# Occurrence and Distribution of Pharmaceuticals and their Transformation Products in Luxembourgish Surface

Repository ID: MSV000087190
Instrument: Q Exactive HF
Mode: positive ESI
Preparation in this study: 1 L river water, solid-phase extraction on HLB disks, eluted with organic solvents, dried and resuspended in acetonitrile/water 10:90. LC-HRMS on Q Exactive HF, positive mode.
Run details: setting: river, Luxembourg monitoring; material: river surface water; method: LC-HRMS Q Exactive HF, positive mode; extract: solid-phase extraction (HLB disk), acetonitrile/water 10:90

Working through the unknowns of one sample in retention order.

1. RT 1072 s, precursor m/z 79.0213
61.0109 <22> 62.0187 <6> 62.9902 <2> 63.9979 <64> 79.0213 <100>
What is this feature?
Best structure, with high confidence: Dimethyl sulfoxide, C[S+](C)[O-] (C2H6OS, [M+H]+).
Structure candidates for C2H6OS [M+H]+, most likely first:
- Dimethyl sulfoxide, C[S+](C)[O-]: 0.90
- not listed: 0.10
Assigned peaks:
- m/z 61.0109 C2H5S+ loss of H2O
- m/z 79.0213 C2H7OS+ precursor

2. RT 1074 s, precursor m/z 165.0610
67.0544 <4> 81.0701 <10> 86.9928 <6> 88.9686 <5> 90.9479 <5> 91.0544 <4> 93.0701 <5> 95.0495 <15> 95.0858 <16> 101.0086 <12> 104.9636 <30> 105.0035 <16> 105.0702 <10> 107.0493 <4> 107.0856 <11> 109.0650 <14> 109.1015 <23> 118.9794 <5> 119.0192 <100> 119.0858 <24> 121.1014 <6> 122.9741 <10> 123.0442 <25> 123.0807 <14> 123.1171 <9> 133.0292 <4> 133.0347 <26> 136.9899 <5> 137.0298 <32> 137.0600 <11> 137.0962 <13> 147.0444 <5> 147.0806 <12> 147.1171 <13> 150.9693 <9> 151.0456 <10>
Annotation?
Likely magnesium adduct ion: MgC4H13O5+.

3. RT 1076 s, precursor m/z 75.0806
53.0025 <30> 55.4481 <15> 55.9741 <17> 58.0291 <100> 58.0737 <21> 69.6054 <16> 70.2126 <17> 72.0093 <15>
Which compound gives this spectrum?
C4H11O+; most likely C4H10O as [M+H]+. No structure assigned.

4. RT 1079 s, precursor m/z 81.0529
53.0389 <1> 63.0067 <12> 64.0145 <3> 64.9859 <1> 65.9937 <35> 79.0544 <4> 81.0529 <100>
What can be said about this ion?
Ion formula probably C5H6N+. What was isolated is the M+1 isotope of that ion.

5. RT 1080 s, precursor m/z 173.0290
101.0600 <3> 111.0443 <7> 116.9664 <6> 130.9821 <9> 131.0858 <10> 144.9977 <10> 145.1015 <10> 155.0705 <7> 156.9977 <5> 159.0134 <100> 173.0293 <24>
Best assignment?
No confident formula. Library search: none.

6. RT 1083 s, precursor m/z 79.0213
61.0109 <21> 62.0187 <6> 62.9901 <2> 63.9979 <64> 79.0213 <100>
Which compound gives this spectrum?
Best structure, with high confidence: Dimethyl sulfoxide, C[S+](C)[O-] (C2H6OS, [M+H]+).
Structure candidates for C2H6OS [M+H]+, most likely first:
- Dimethyl sulfoxide, C[S+](C)[O-]: 0.90
- not listed: 0.10
Assigned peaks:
- m/z 61.0109 C2H5S+ loss of H2O
- m/z 79.0213 C2H7OS+ precursor

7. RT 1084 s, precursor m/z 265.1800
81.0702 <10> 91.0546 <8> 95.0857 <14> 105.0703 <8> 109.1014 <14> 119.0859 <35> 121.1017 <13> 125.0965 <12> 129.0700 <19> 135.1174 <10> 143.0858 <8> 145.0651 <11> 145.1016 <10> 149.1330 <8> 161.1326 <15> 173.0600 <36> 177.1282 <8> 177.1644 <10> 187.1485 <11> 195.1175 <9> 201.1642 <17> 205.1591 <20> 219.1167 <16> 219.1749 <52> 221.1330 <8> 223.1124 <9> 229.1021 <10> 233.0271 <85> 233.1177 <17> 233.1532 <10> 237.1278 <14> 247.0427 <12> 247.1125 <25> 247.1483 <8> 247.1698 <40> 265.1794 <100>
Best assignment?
Composition C16H25O3+; not identified further.
Assigned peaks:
- m/z 81.0702 C6H9+ loss of C10H16O3
- m/z 91.0546 C7H7+ loss of C9H18O3
- m/z 95.0857 C7H11+ loss of C9H14O3
- m/z 105.0703 C8H9+ loss of C8H16O3
- m/z 109.1014 C8H13+ loss of C8H12O3
- m/z 119.0859 C9H11+ loss of C7H14O3
- m/z 121.1017 C9H13+ loss of C7H12O3
- m/z 125.0965 C8H13O+ loss of C8H12O2
- m/z 129.0700 C10H9+ loss of C6H16O3
- m/z 135.1174 C10H15+ loss of C6H10O3
- m/z 143.0858 C11H11+ loss of C5H14O3
- m/z 145.0651 C10H9O+ loss of C6H16O2
- m/z 145.1016 C11H13+ loss of C5H12O3
- m/z 149.1330 C11H17+ loss of C5H8O3
- m/z 161.1326 C12H17+ loss of C4H8O3
- m/z 177.1282 C12H17O+ loss of C4H8O2
- m/z 177.1644 C13H21+ loss of C3H4O3
- m/z 187.1485 C14H19+ loss of C2H6O3
- m/z 195.1175 C15H15+ loss of CH10O3
- m/z 201.1642 C15H21+ loss of CH2O2 + H2O
- m/z 205.1591 C14H21O+ loss of C2H4O2
- m/z 219.1749 C15H23O+ loss of CH2O2
- m/z 233.1532 C15H21O2+ loss of CH4O
- m/z 247.1698 C16H23O2+ loss of H2O
- m/z 265.1794 C16H25O3+ precursor

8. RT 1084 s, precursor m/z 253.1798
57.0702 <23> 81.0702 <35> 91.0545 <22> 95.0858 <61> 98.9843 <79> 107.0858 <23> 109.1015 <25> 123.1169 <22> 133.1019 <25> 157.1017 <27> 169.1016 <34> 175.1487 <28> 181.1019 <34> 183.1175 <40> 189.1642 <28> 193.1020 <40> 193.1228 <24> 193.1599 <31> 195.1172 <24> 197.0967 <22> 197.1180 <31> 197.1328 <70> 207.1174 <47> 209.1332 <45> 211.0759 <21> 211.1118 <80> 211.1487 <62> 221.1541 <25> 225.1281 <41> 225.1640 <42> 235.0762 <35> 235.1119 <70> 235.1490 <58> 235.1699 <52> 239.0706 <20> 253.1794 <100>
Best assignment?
Ion formula probably C15H25O3+.

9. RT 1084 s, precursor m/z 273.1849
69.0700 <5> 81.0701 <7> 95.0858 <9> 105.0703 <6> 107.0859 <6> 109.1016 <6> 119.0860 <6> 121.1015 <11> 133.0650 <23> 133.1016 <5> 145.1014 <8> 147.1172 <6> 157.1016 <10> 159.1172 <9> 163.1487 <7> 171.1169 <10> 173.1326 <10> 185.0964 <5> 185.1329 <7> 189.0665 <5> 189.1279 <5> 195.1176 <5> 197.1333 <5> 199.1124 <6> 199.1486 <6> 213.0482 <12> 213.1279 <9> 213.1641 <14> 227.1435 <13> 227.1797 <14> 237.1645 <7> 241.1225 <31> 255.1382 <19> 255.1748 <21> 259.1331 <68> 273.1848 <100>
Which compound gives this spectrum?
Ion formula probably C18H25O2+.
Assigned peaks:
- m/z 69.0700 C5H9+
- m/z 81.0701 C6H9+ loss of C12H16O2
- m/z 95.0858 C7H11+ loss of C11H14O2
- m/z 105.0703 C8H9+ loss of C10H16O2
- m/z 107.0859 C8H11+ loss of C10H14O2
- m/z 109.1016 C8H13+ loss of C10H12O2
- m/z 119.0860 C9H11+ loss of C9H14O2
- m/z 121.1015 C9H13+ loss of C9H12O2
- m/z 133.0650 C9H9O+ loss of C9H16O
- m/z 133.1016 C10H13+ loss of C8H12O2
- m/z 145.1014 C11H13+ loss of C7H12O2
- m/z 147.1172 C11H15+ loss of C7H10O2
- m/z 157.1016 C12H13+ loss of C6H12O2
- m/z 159.1172 C12H15+ loss of C6H10O2
- m/z 163.1487 C12H19+ loss of C6H6O2
- m/z 171.1169 C13H15+ loss of C5H10O2
- m/z 173.1326 C13H17+ loss of C5H8O2
- m/z 185.0964 C13H13O+ loss of C5H12O
- m/z 185.1329 C14H17+ loss of C4H8O2
- m/z 189.1279 C13H17O+ loss of C5H8O
- m/z 195.1176 C15H15+ loss of C3H10O2
- m/z 197.1333 C15H17+ loss of C3H8O2
- m/z 199.1124 C14H15O+ loss of C4H10O
- m/z 199.1486 C15H19+ loss of C3H6O2
- m/z 213.1279 C15H17O+ loss of C3H8O
- m/z 213.1641 C16H21+ loss of C2H4O2
- m/z 227.1435 C16H19O+ loss of C2H6O
- m/z 227.1797 C17H23+ loss of CH2O2
- m/z 237.1645 C18H21+ loss of 2 H2O
- m/z 255.1748 C18H23O+ loss of H2O
- m/z 273.1848 C18H25O2+ precursor

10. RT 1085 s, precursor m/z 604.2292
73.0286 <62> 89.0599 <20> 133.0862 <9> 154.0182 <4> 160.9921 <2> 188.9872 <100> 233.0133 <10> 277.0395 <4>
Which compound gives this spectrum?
Low-mass fragments fit 133.0862 C6H13O3+, 89.0599 C4H9O2+, 73.0286 C3H5O2+. Commonly read as 89.0599 (polyethylene glycol unit), though other structures fit. Formula candidates: C25H44KNO11P+ 0.45. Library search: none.

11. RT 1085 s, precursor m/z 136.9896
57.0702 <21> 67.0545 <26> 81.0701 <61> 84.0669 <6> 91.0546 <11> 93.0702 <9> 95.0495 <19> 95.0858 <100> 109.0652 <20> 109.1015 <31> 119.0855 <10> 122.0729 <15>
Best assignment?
No confident formula. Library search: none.

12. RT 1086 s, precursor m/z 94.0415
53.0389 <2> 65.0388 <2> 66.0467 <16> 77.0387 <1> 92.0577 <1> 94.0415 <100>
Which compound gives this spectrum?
Mass differences fit CO to 66.0467. Low-mass fragments fit 77.0387 C6H5+, 65.0388 C5H5+, 53.0389 C4H5+. No confident formula. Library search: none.

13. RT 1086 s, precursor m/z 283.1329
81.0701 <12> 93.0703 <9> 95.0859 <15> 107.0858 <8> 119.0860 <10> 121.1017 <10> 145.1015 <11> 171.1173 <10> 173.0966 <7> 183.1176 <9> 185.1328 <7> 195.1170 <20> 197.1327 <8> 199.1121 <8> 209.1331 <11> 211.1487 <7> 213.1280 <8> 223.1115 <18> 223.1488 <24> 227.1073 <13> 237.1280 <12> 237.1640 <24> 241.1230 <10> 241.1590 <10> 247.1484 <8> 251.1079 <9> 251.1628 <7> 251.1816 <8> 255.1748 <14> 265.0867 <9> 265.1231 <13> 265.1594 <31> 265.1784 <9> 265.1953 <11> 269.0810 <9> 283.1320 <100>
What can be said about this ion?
Ion formula probably C18H19O3+. A better scan would help confirm this.
Assigned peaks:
- m/z 81.0701 C6H9+
- m/z 93.0703 C7H9+ loss of C11H10O3
- m/z 95.0859 C7H11+ loss of C11H8O3
- m/z 107.0858 C8H11+ loss of C10H8O3
- m/z 119.0860 C9H11+ loss of C9H8O3
- m/z 121.1017 C9H13+ loss of C9H6O3
- m/z 145.1015 C11H13+ loss of C7H6O3
- m/z 171.1173 C13H15+ loss of C5H4O3
- m/z 173.0966 C12H13O+ loss of C6H6O2
- m/z 183.1176 C14H15+ loss of C4H4O3
- m/z 185.1328 C14H17+ loss of C4H2O3
- m/z 195.1170 C15H15+ loss of C3H4O3
- m/z 197.1327 C15H17+ loss of C3H2O3
- m/z 199.1121 C14H15O+ loss of C4H4O2
- m/z 209.1331 C16H17+ loss of C2H2O3
- m/z 211.1487 C16H19+ loss of C2O3
- m/z 213.1280 C15H17O+ loss of C3H2O2
- m/z 223.1115 C16H15O+ loss of C2H4O2
- m/z 227.1073 C15H15O2+ loss of C3H4O
- m/z 237.1280 C17H17O+ loss of CH2O2
- m/z 241.1230 C16H17O2+ loss of C2H2O
- m/z 251.1079 C17H15O2+ loss of CH4O
- m/z 265.1231 C18H17O2+ loss of H2O
- m/z 283.1320 C18H19O3+ precursor

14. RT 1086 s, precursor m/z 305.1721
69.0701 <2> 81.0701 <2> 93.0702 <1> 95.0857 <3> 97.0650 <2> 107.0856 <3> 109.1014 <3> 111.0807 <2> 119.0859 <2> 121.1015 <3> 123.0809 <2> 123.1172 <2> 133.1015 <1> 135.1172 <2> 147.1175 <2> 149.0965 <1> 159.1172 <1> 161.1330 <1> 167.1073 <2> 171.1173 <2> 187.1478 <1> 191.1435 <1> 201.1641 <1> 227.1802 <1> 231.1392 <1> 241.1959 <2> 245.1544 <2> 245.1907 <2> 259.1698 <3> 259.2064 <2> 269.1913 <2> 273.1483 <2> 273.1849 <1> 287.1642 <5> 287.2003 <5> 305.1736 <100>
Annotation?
Ion formula probably C16H26NaO4+.
Assigned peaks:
- m/z 69.0701 C5H9+
- m/z 81.0701 C6H9+
- m/z 93.0702 C7H9+
- m/z 95.0857 C7H11+
- m/z 97.0650 C6H9O+
- m/z 107.0856 C8H11+ loss of C8H15NaO4
- m/z 109.1014 C8H13+ loss of C8H13NaO4
- m/z 111.0807 C7H11O+ loss of C9H15NaO3
- m/z 119.0859 C9H11+ loss of C7H15NaO4
- m/z 121.1015 C9H13+ loss of C7H13NaO4
- m/z 123.0809 C8H11O+ loss of C8H15NaO3
- m/z 123.1172 C9H15+ loss of C7H11NaO4
- m/z 133.1015 C10H13+ loss of C6H13NaO4
- m/z 135.1172 C10H15+ loss of C6H11NaO4
- m/z 147.1175 C11H15+ loss of C5H11NaO4
- m/z 149.0965 C10H13O+ loss of C6H13NaO3
- m/z 159.1172 C12H15+ loss of C4H11NaO4
- m/z 161.1330 C12H17+ loss of C4H9NaO4
- m/z 167.1073 C10H15O2+ loss of C6H11NaO2
- m/z 171.1173 C13H15+ loss of C3H11NaO4
- m/z 187.1478 C14H19+ loss of C2H7NaO4
- m/z 191.1435 C13H19O+ loss of C3H7NaO3
- m/z 201.1641 C15H21+ loss of CH5NaO4
- m/z 231.1392 C15H19O2+ loss of CH7NaO2
- m/z 245.1544 C16H21O2+ loss of H5NaO2
- m/z 305.1736 C16H26NaO4+ precursor

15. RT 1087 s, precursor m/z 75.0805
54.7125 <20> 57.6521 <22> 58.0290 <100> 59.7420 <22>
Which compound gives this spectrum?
Composition C4H11O+; not identified further. A better scan would help confirm this.

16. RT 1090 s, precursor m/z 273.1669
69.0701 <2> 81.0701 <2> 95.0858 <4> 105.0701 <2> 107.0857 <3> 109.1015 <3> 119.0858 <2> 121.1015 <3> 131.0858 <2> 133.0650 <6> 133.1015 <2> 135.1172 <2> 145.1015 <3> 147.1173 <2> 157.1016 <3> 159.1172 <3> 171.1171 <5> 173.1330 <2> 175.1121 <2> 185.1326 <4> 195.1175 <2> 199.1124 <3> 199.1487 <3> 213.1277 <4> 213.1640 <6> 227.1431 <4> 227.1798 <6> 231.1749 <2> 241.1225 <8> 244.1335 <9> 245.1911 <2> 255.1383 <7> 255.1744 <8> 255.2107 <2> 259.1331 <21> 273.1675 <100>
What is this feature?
Low-mass fragments fit 173.1330 C13H17+, 171.1171 C13H15+, 159.1172 C12H15+, 157.1016 C12H13+, 147.1173 C11H15+, 145.1015 C11H13+, 135.1172 C10H15+, 133.1015 C10H13+, 131.0858 C10H11+, 121.1015 C9H13+, 119.0858 C9H11+, 109.1015 C8H13+, 107.0857 C8H11+, 105.0701 C8H9+, 95.0858 C7H11+, 81.0701 C6H9+, 69.0701 C5H9+. No confident formula. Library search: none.
